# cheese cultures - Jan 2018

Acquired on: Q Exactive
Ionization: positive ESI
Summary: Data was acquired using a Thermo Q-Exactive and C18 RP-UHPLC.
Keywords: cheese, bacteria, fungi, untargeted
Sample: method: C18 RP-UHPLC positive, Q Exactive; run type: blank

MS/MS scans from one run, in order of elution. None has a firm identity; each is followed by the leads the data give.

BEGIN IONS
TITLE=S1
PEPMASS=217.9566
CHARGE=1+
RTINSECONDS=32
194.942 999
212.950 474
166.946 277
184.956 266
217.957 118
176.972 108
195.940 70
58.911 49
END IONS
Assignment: Reads as inorganic or metal-containing ion. Confidence 0.80.

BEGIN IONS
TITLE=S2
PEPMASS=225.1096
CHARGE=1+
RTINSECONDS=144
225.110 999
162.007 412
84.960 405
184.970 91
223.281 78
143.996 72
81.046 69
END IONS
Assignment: Ion formula C10H18NaO4+; adduct and structure open. This ion alone may not settle the call.

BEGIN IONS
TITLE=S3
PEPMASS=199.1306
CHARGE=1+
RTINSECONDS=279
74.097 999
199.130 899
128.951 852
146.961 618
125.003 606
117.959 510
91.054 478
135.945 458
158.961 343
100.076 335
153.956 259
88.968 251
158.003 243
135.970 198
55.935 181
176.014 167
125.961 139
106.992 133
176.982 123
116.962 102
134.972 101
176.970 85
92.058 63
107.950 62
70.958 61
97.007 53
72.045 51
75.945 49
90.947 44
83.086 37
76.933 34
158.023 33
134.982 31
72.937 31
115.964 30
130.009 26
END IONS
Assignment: Unknown.

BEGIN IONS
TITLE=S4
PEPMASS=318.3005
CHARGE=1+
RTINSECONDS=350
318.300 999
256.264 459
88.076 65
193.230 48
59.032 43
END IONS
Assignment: C18H40NO3+; most likely C18H39NO3 as [M+H]+. No structure assigned. Class: Organonitrogen compounds. Confidence 0.78.
Annotated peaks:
- 88.076 C4H10NO+
- 256.264 C16H34NO+ (loss of C2H6O2)
- 318.300 C18H40NO3+ (precursor)

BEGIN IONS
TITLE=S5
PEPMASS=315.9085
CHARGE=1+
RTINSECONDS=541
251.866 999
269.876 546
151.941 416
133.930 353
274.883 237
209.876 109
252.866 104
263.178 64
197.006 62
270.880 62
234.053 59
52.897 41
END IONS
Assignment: Reads as inorganic or metal-containing ion. Confidence 0.80.

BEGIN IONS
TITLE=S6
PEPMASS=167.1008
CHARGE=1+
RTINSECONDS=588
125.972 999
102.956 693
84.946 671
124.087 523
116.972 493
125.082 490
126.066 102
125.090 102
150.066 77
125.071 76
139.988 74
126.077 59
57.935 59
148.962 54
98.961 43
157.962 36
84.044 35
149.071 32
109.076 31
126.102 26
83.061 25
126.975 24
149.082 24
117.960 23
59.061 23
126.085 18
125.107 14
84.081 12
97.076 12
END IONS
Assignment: Ion formula probably C8H12N3O+. The selected precursor is its M+1 isotope peak.

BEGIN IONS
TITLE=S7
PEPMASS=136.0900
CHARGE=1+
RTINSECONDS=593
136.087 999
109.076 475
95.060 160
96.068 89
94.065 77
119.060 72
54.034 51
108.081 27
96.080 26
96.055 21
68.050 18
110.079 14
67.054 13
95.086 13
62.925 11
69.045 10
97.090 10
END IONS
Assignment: Unassigned.
